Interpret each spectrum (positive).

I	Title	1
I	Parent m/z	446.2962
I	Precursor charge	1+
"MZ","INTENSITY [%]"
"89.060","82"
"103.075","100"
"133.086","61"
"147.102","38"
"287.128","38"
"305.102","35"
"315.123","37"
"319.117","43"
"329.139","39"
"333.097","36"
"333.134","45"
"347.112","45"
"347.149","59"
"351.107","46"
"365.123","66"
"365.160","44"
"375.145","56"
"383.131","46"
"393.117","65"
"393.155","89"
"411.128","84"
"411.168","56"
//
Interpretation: Ion C19H44NO10+, likely [M+NH4]+ of C19H40O10; structure open. Much of the strong signal is not assigned to this ion. Observed at 261 s.

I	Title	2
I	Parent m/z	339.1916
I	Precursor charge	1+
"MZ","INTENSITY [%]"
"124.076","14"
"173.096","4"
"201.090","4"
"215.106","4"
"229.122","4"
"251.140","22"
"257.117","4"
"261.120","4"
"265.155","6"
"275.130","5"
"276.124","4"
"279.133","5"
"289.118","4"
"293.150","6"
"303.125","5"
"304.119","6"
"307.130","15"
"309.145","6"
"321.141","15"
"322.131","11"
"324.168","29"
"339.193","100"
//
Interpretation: Tentative composition C17H27N2O5+. This scan alone may not settle the call. (p = 0.77). Observed at 234 s.
Fragment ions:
- 339.193: precursor
- 324.168: C16H24N2O5+•
- 309.145: C15H21N2O5+ loss of C2H6
- 293.150: C15H21N2O4+ loss of C2H6O
- 279.133: C14H19N2O4+ loss of C3H8O
- 276.124: C15H18NO4+ loss of C2H9NO
- 265.155: C14H21N2O3+ loss of C3H6O2
- 257.117: C16H17O3+ loss of CH10N2O2
- 251.140: C13H19N2O3+ loss of C4H8O2
- 229.122: C15H17O2+
- 173.096: C12H13O+
- 124.076: C7H10NO+

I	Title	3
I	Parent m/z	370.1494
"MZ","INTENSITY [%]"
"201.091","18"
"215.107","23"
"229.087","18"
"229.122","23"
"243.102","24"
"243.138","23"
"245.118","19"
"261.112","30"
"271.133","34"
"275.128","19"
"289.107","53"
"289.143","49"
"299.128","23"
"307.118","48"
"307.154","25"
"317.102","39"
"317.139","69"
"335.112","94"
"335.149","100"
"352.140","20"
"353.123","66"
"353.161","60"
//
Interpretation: The ion is C17H24NO8+. (p = 0.99). Observed at 256 s.
Fragment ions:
- 353.123: C17H21O8+ loss of NH3
- 352.140: C17H22NO7+ loss of H2O
- 335.112: C17H19O7+ loss of H2O + NH3
- 317.102: C17H17O6+ loss of 2 H2O + NH3
- 307.118: C16H19O6+ loss of CH5NO2
- 289.107: C16H17O5+ loss of CH7NO3
- 275.128: C16H19O4+ loss of CH5NO4
- 261.112: C15H17O4+
- 245.118: C15H17O3+
- 243.138: C16H19O2+
- 243.102: C15H15O3+
- 229.122: C15H17O2+
- 229.087: C14H13O3+
- 215.107: C14H15O2+
- 201.091: C13H13O2+

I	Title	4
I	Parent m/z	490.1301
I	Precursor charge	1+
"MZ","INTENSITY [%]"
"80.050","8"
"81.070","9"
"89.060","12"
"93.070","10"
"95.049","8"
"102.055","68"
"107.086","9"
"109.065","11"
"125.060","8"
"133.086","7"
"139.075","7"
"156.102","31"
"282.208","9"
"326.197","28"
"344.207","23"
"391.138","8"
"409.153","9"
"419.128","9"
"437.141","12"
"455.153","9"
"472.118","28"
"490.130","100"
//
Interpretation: Low-mass fragments fit 156.102 C8H14NO2+, 133.086 C6H13O3+, 125.060 C7H9O2+, 109.065 C7H9O+, 107.086 C8H11+, 102.055 C4H8NO2+, 95.049 C6H7O+, 93.070 C7H9+, 89.060 C4H9O2+, 81.070 C6H9+, 80.050 C5H6N+. Often a marker: 89.060 (polyethylene glycol unit); isomers are possible. Observed at 259 s.

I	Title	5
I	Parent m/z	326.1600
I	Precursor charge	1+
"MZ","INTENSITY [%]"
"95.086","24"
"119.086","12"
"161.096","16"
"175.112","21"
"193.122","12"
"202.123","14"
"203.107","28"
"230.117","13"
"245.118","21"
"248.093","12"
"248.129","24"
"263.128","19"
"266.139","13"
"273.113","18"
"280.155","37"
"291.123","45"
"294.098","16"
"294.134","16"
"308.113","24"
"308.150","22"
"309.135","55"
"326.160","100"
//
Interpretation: The ion is C16H24NO6+. (p = 1.00). Observed at 256 s.
Fragment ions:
- 326.160: precursor
- 308.150: C16H22NO5+ loss of H2O
- 294.134: C15H20NO5+ loss of CH4O
- 291.123: C16H19O5+ loss of H2O + NH3
- 280.155: C15H22NO4+ loss of CH2O2
- 273.113: C16H17O4+ loss of 2 H2O + NH3
- 266.139: C14H20NO4+ loss of C2H4O2
- 263.128: C15H19O4+ loss of CH5NO2
- 248.129: C14H18NO3+ loss of C2H6O3
- 248.093: C13H14NO4+ loss of C3H10O2
- 245.118: C15H17O3+ loss of CH7NO3
- 230.117: C14H16NO2+ loss of C2H8O4
- 203.107: C13H15O2+
- 202.123: C13H16NO+
- 193.122: C12H17O2+
- 175.112: C12H15O+
- 161.096: C11H13O+
- 119.086: C9H11+
- 95.086: C7H11+

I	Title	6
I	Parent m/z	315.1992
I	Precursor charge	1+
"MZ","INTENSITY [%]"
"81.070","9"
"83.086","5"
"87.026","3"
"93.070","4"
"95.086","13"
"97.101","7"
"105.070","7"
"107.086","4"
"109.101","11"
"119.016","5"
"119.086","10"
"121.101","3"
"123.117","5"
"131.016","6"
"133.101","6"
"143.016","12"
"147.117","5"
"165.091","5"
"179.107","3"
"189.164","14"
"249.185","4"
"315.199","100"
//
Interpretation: Formula candidates: C17H31O3S+ (100% of fragment height). Assuming C17H31O3S+: fragment formulas: 249.185 C16H25O2+, 189.164 C14H21+, 179.107 C11H15O2+, 165.091 C10H13O2+, 147.117 C11H15+, 143.016 C6H7O2S+, 133.101 C10H13+, 131.016 C5H7O2S+, 123.117 C9H15+, 121.101 C9H13+, 119.086 C9H11+, 119.016 C4H7O2S+, 109.101 C8H13+, 107.086 C8H11+, 105.070 C8H9+, 97.101 C7H13+, 95.086 C7H11+, 93.070 C7H9+, 87.026 C4H7S+, 83.086 C6H11+, 81.070 C6H9+. Observed at 343 s.

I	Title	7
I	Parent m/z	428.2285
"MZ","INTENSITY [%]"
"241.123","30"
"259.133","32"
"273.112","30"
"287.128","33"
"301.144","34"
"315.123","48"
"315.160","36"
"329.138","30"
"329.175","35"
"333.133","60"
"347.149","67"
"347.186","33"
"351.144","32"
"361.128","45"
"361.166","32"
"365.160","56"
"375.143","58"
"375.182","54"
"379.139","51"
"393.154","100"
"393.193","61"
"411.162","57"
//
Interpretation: Ion C21H34NO8+, likely [M+NH4]+ of C21H30O8; structure open. (p = 0.96). Observed at 361 s.
Fragment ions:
- 375.182: C21H27O6+ loss of 2 H2O + NH3
- 365.160: C19H25O7+ loss of C2H9NO
- 361.166: C20H25O6+ loss of CH9NO2
- 351.144: C18H23O7+ loss of C3H11NO
- 347.186: C20H27O5+ loss of CH7NO3
- 347.149: C19H23O6+ loss of C2H11NO2
- 333.133: C18H21O6+ loss of C3H13NO2
- 329.175: C20H25O4+ loss of CH9NO4
- 329.138: C19H21O5+ loss of C2H13NO3
- 315.160: C19H23O4+
- 315.123: C18H19O5+
- 301.144: C18H21O4+

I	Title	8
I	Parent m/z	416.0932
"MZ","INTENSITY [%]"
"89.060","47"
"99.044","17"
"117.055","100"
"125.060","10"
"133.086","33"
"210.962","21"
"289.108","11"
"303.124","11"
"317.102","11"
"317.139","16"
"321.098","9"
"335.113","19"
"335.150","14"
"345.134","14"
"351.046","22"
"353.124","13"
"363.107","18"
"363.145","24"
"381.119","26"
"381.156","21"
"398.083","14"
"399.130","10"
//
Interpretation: Neutral losses: H2O to 398.083. Low-mass fragments fit 133.086 C6H13O3+, 125.060 C7H9O2+, 117.055 C5H9O3+, 99.044 C5H7O2+, 89.060 C4H9O2+. Often a marker: 133.086 (polyethylene glycol unit), 89.060 (polyethylene glycol unit); isomers are possible. Observed at 249 s.

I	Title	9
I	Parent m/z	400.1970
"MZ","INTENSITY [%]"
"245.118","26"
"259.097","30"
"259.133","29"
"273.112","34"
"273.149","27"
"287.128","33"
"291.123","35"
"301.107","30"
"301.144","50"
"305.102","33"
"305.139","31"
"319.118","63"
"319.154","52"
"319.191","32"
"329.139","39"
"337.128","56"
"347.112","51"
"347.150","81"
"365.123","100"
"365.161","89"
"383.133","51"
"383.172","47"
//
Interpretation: Ion C19H30NO8+, likely [M+NH4]+ of C19H26O8; structure open. (p = 0.94). Observed at 278 s.
Fragment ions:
- 383.172: C19H27O8+ loss of NH3
- 365.161: C19H25O7+ loss of H2O + NH3
- 347.150: C19H23O6+ loss of 2 H2O + NH3
- 337.128: C17H21O7+ loss of C2H9NO
- 329.139: C19H21O5+ loss of H9NO3
- 319.154: C18H23O5+ loss of CH7NO3
- 319.118: C17H19O6+ loss of C2H11NO2
- 305.139: C17H21O5+ loss of C2H9NO3
- 305.102: C16H17O6+ loss of C3H13NO2
- 301.144: C18H21O4+ loss of CH9NO4
- 301.107: C17H17O5+ loss of C2H13NO3
- 291.123: C16H19O5+
- 287.128: C17H19O4+
- 273.149: C17H21O3+
- 273.112: C16H17O4+
- 259.133: C16H19O3+

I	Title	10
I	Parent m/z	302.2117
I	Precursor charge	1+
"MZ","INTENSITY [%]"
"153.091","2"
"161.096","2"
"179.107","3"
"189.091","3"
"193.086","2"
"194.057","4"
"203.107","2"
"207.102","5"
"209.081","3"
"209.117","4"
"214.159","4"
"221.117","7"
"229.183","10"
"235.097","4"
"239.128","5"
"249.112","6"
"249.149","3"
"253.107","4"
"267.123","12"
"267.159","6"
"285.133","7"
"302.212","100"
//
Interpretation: Low-mass fragments fit 153.091 C9H13O2+. Observed at 304 s.

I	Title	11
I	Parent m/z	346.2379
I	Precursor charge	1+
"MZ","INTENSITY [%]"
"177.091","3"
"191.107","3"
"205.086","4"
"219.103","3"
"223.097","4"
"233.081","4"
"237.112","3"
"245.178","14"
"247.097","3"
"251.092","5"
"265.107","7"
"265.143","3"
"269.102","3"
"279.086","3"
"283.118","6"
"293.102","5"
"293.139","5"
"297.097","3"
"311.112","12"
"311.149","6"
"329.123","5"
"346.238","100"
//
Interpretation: The ion is C21H32NO3+. This scan alone may not settle the call. Observed at 275 s.

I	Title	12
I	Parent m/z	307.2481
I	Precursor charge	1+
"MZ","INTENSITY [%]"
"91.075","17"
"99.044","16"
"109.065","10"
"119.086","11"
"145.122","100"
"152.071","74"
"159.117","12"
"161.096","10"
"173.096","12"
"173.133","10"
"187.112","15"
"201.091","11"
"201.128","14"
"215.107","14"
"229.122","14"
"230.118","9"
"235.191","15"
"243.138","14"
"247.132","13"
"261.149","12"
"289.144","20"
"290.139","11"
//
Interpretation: Tentative composition C16H35O5+. This scan alone may not settle the call. Much of the strong signal is not assigned to this ion. Observed at 353 s.

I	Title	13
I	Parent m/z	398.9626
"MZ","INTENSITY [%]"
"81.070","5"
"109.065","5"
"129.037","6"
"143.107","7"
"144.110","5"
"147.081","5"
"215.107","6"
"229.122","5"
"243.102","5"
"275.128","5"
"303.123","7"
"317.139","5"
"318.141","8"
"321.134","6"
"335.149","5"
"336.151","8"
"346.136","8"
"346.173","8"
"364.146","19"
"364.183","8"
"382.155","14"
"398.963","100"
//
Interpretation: Low-mass fragments fit 143.107 C8H15O2+, 109.065 C7H9O+, 81.070 C6H9+. Observed at 314 s.

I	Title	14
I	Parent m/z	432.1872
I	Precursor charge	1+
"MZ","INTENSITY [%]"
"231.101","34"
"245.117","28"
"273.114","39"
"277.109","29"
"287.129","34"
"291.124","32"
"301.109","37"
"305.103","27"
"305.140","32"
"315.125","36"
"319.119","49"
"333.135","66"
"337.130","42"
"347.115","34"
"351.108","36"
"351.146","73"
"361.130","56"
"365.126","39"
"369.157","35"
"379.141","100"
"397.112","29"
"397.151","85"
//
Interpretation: The ion is C19H30NO10+. This scan alone may not settle the call. Observed at 263 s.

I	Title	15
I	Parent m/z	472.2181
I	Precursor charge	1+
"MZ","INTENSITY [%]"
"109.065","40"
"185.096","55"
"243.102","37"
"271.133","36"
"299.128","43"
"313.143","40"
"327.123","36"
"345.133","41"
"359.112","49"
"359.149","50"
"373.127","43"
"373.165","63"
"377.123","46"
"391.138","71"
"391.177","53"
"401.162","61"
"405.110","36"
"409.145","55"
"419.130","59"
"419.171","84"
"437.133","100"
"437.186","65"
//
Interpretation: Ion C22H34NO10+, likely [M+NH4]+ of C22H30O10; structure open. (p = 0.89). Observed at 292 s.
Fragment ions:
- 419.171: C22H27O8+ loss of 2 H2O + NH3
- 377.123: C19H21O8+ loss of C3H13NO2
- 373.165: C21H25O6+ loss of CH9NO4
- 373.127: C20H21O7+ loss of C2H13NO3
- 359.149: C20H23O6+
- 359.112: C19H19O7+
- 345.133: C19H21O6+
- 327.123: C19H19O5+
- 313.143: C19H21O4+
- 243.102: C15H15O3+
- 185.096: C13H13O+
- 109.065: C7H9O+

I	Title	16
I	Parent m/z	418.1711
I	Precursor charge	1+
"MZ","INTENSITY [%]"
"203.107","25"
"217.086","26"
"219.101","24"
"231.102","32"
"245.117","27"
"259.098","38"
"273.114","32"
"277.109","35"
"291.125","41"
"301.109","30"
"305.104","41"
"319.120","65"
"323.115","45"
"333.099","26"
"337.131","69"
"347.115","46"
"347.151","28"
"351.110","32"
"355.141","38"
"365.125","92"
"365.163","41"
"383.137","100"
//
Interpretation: The ion is C18H28NO10+. This scan alone may not settle the call. Observed at 238 s.

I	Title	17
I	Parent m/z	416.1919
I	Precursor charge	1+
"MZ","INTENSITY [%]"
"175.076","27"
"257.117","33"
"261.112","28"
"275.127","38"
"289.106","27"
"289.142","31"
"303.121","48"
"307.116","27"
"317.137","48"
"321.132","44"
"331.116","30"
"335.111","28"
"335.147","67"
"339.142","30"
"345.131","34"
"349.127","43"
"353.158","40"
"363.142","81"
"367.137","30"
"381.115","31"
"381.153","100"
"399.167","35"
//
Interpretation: Tentative composition C19H30NO9+. This ion alone may not settle the call. Observed at 309 s.

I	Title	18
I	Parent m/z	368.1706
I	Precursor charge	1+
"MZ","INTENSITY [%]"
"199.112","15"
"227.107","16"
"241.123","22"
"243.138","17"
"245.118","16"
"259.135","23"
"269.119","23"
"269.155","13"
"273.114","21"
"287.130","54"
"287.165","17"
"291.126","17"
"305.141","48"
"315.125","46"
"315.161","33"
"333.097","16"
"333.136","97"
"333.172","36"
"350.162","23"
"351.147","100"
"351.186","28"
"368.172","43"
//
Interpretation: The ion is C18H26NO7+. This ion alone may not settle the call. Observed at 288 s.

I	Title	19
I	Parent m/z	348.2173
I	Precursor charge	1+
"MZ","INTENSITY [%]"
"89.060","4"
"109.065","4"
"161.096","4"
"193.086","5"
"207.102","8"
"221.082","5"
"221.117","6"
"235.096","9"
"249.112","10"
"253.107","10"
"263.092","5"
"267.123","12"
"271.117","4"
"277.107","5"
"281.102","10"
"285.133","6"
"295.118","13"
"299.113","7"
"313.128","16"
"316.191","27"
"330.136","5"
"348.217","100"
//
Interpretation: Ion C20H30NO4+, likely [M+H]+ of C20H29NO4; structure open. (p = 0.74). Observed at 281 s.
Fragment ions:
- 348.217: precursor
- 316.191: C19H26NO3+ loss of CH4O
- 249.112: C14H17O4+ loss of C6H13N
- 221.117: C13H17O3+
- 221.082: C12H13O4+
- 207.102: C12H15O3+
- 193.086: C11H13O3+
- 161.096: C11H13O+
- 109.065: C7H9O+

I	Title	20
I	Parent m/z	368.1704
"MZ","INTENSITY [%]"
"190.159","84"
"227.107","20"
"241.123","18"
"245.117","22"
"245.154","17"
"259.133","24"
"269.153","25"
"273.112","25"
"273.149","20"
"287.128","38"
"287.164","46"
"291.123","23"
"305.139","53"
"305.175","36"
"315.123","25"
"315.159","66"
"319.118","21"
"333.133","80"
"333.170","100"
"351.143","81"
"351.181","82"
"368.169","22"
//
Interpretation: The ion is C18H26NO7+. (p = 1.00). Observed at 362 s.
Fragment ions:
- 368.169: precursor
- 351.143: C18H23O7+ loss of NH3
- 333.133: C18H21O6+ loss of H2O + NH3
- 319.118: C17H19O6+ loss of CH7NO
- 315.123: C18H19O5+ loss of 2 H2O + NH3
- 305.139: C17H21O5+ loss of CH5NO2
- 291.123: C16H19O5+ loss of C2H7NO2
- 287.128: C17H19O4+ loss of CH7NO3
- 273.149: C17H21O3+ loss of CH5NO4
- 273.112: C16H17O4+ loss of C2H9NO3
- 259.133: C16H19O3+
- 245.154: C16H21O2+
- 245.117: C15H17O3+
- 241.123: C16H17O2+
- 227.107: C15H15O2+
- 190.159: C13H20N+

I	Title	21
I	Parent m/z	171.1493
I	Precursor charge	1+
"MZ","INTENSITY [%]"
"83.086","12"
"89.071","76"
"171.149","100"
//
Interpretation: Ion C9H19N2O+, likely [M+H]+ of C9H18N2O; structure open. (p = 0.93). Observed at 327 s.
Chance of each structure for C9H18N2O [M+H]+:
- 2-amino-N-cyclohexylpropanamide, CC(N)C(=O)NC1CCCCC1, p=0.08
- 2-(methylamino)-N-(1-methylcyclopentyl)acetamide, CNCC(=O)NC1(C)CCCC1, p=0.04
- 1-Cyclohexyl-3-ethylurea, CCNC(=O)NC1CCCCC1, p=0.04
- none of these, p=0.84
Fragment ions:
- 171.149: precursor
- 89.071: C3H9N2O+ loss of C6H10
- 83.086: C6H11+ loss of C3H8N2O

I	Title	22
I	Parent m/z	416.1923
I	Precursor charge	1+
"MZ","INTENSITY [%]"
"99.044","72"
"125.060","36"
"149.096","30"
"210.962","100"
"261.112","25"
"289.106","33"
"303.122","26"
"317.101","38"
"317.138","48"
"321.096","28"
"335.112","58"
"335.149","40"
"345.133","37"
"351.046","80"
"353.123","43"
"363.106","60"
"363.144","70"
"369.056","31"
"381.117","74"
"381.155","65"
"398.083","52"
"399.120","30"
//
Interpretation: Neutral losses: H2O + NH3 to 381.155. Low-mass fragments fit 149.096 C10H13O+, 125.060 C7H9O2+, 99.044 C5H7O2+. Observed at 242 s.

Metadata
Source given for the study: Ocean Environmental Samples
Acquired on: Q Exactive
Study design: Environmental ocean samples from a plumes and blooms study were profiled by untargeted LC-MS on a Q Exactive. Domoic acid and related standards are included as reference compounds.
This injection: method: Q Exactive LC-MS
Project: 220420 PlumesBlooms EnvMetabOrbi
